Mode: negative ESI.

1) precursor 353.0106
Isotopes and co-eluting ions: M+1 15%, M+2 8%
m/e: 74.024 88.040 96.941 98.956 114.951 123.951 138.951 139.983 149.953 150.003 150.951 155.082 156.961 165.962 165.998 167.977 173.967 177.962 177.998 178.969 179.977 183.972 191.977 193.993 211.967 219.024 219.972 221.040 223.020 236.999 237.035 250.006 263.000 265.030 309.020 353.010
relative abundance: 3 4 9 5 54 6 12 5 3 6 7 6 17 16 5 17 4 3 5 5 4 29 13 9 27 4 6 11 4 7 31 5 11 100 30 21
Mass differences fit CO2 to 309.020. Eluted at 1.2 min. Energy setting: 35.

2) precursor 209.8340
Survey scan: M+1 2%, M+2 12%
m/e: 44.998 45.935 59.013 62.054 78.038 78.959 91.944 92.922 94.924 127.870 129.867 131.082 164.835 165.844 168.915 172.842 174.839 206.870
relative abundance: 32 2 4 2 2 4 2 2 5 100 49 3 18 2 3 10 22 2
Reads as inorganic or metal-containing ion. Estimated probability 0.80. Eluted at 1.2 min. Energy setting: 35.

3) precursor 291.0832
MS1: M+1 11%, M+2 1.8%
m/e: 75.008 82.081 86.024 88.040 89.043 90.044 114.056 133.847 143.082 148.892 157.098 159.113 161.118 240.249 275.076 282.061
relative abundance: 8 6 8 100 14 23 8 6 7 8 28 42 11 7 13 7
Likely EDTA, O=C(O)CN(CCN(CC(=O)O)CC(=O)O)CC(=O)O (C10H16N2O8, [M-H]-). Estimated probability 0.70. Eluted at 1.2 min. Energy setting: 35.
Peaks:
- 75.008 = C2H3O3-
- 86.024 = C3H4NO2-
- 88.040 = C3H6NO2-
- 114.056 = C5H8NO2- loss of C5H7NO6
- 143.082 = C6H11N2O2- loss of C4H4O6
- 157.098 = C7H13N2O2- loss of C3H2O6
- 159.113 = C7H15N2O2- loss of C3O6
Chance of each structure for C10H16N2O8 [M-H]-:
- EDTA, O=C(O)CN(CCN(CC(=O)O)CC(=O)O)CC(=O)O: 0.70
- something else: 0.30

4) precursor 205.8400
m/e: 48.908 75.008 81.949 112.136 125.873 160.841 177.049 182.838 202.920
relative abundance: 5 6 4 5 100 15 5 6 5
Reads as inorganic or metal-containing ion. A better scan would help confirm this. Estimated probability 0.78. Eluted at 1.2 min. Energy setting: 35.

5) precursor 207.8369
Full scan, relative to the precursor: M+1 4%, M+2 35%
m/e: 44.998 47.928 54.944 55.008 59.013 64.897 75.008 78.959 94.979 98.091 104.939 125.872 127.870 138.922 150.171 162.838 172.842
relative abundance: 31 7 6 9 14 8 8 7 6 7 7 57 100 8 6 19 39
Reads as inorganic or metal-containing ion. Estimated probability 0.65. Eluted at 1.2 min. Energy setting: 35.

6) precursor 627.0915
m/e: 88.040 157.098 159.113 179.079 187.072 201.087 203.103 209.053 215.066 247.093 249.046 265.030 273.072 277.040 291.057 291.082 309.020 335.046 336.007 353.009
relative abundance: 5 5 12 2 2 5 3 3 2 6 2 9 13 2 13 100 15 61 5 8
Formula candidates: C19H23N4O20- (100% of fragment height). The spectrum may be mixed. Eluted at 1.2 min. Energy setting: 35.

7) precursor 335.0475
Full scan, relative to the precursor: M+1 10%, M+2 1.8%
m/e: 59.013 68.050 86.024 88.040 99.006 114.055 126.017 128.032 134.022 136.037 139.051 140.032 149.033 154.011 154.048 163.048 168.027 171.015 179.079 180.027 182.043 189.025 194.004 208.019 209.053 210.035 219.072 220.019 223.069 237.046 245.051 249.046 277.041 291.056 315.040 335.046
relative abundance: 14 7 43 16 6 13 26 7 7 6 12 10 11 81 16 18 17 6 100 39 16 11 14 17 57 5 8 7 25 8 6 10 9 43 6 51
Mass differences fit CO2 to 291.056, C3H2O3 to 249.046. Eluted at 1.2 min. Energy setting: 35.

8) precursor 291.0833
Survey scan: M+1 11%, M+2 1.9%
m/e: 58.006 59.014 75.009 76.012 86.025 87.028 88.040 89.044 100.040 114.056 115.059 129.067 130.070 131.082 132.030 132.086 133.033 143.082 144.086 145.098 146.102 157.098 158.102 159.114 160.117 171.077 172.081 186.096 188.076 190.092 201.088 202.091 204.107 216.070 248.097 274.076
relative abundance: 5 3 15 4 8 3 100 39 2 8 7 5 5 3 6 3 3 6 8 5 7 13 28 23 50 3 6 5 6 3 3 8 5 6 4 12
[M-H]- of C10H16N2O8; probably EDTA, O=C(O)CN(CCN(CC(=O)O)CC(=O)O)CC(=O)O or a near isomer. Class: Carboxylic acids and derivatives. Estimated probability 0.89. Eluted at 1.2 min. Energy setting: 35.
Peaks:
- 75.009 = C2H3O3-
- 86.025 = C3H4NO2-
- 88.040 = C3H6NO2-
- 114.056 = C5H8NO2- loss of C5H7NO6
- 129.067 = C5H9N2O2- loss of C5H6O6
- 132.030 = C4H6NO4- loss of C6H9NO4
- 143.082 = C6H11N2O2- loss of C4H4O6
- 145.098 = C6H13N2O2- loss of C4H2O6
- 157.098 = C7H13N2O2- loss of C3H2O6
- 159.114 = C7H15N2O2- loss of C3O6
Chance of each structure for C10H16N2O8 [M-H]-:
- EDTA, O=C(O)CN(CCN(CC(=O)O)CC(=O)O)CC(=O)O: 0.44
- CC(N(CC(=O)O)CC(=O)O)N(CC(=O)O)CC(=O)O: 0.05
- O=COCN(CCN(CC(=O)O)CC(=O)O)CC(=O)O: 0.04
- something else: 0.47

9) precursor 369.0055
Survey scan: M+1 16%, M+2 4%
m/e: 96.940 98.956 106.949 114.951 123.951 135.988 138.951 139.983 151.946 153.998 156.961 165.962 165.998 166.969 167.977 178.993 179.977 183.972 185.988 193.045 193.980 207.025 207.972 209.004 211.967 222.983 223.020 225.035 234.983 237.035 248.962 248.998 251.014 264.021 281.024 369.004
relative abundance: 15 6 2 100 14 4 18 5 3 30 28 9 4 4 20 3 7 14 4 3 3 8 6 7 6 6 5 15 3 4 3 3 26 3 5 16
Reads as inorganic or metal-containing ion. Estimated probability 0.80. Eluted at 1.2 min. Energy setting: 35.

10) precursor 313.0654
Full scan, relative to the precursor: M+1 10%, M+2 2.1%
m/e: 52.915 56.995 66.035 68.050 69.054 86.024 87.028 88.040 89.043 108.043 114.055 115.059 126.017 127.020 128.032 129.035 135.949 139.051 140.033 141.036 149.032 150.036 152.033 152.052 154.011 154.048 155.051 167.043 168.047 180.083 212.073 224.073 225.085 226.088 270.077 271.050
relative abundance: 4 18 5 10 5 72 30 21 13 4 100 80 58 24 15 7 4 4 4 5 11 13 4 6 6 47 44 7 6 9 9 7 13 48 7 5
Tentatively EDTA, O=C(O)CN(CCN(CC(=O)O)CC(=O)O)CC(=O)O (C10H16N2O8, [M+Na-2H]-). This ion alone may not settle the call. Estimated probability 0.67. Eluted at 1.2 min. Energy setting: 35.
Peaks:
- 56.995 = H2NaO2-
- 66.035 = C4H4N-
- 68.050 = C4H6N-
- 86.024 = C3H4NO2-
- 88.040 = C3H6NO2-
- 114.055 = C5H8NO2- loss of C5H6NNaO6
- 126.017 = C3H5NNaO3- loss of C7H9NO5
- 128.032 = C3H7NNaO3- loss of C7H7NO5
- 140.033 = C4H7NNaO3- loss of C6H7NO5
- 149.032 = C5H6N2NaO2- loss of C5H8O6
- 152.033 = C5H7NNaO3- loss of C5H7NO5
- 154.011 = C4H5NNaO4- loss of C6H9NO4
- 154.048 = C5H9NNaO3- loss of C5H5NO5
- 167.043 = C5H8N2NaO3- loss of C5H6O5
- 225.085 = C8H14N2NaO4- loss of C2O4

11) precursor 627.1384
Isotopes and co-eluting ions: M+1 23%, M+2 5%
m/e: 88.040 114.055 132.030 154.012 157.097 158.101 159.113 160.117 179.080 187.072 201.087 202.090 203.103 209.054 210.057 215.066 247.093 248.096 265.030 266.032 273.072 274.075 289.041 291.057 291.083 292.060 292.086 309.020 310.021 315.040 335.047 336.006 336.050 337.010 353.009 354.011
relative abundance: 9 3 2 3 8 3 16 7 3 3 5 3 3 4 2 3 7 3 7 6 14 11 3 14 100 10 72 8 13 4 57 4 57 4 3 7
Not annotated. Eluted at 1.2 min. Energy setting: 35.

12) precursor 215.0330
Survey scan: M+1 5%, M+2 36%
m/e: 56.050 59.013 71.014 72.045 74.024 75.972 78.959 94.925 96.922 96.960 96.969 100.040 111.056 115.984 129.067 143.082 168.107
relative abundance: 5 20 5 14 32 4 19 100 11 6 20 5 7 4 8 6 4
Best ion formula, uncertain: C5H12O7P-. The call may need more than this one scan. Some main peaks are unassigned, so the spectrum may be mixed. Eluted at 1.2 min. Energy setting: 35.

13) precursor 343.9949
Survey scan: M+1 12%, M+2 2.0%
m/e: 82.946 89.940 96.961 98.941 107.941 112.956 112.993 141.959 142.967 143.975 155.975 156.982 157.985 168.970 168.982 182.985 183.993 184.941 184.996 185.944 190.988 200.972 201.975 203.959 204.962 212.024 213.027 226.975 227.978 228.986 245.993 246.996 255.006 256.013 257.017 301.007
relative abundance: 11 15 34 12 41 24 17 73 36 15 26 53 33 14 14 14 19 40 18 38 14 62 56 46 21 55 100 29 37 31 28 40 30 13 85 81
Reads as inorganic or metal-containing ion. Estimated probability 0.80. Eluted at 1.2 min. Energy setting: 35.

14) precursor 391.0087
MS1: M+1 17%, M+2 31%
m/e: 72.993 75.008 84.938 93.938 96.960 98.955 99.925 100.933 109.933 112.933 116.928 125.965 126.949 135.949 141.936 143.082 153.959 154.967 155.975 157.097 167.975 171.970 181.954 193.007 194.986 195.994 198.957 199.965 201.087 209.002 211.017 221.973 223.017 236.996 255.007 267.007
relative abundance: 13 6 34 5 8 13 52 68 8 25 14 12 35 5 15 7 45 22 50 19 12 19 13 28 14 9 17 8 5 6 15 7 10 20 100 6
Reads as inorganic or metal-containing ion. Estimated probability 0.80. Eluted at 1.2 min. Energy setting: 35.

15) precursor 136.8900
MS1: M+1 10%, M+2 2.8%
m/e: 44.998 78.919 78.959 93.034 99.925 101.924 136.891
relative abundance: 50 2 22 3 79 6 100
Reads as inorganic or metal-containing ion. Estimated probability 0.80. Eluted at 1.2 min. Energy setting: 35.

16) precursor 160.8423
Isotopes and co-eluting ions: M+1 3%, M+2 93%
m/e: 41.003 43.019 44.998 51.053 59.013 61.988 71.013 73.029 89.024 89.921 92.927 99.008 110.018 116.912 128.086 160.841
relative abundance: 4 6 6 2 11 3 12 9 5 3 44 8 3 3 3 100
Reads as inorganic or metal-containing ion. A better scan would help confirm this. Estimated probability 0.78. Eluted at 1.2 min. Energy setting: 35.

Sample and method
Organism or sample type: Homo sapiens
Instrument: Thermo Orbitrap Fusion Lumos Tribrid
This injection: treatment: CD19 CAR T cell therapy; material: bone marrow serum; method: reversed-phase negative; clinical group: leukemia, short-term responder to CD19 CAR T therapy; time: day 28 after CAR T infusion; outcome: Short term responders
Title: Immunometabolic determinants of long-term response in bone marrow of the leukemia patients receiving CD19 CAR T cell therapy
